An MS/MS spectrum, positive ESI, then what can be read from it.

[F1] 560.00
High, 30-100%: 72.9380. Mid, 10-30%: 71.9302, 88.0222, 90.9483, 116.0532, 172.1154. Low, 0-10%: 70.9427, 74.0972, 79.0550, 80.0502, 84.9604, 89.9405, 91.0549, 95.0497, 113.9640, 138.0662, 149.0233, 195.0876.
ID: Likely inorganic or metal-containing ion. A better scan would help confirm this. Retention 117 s.

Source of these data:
MS platform: Q Exactive
Run type: standard
Dataset: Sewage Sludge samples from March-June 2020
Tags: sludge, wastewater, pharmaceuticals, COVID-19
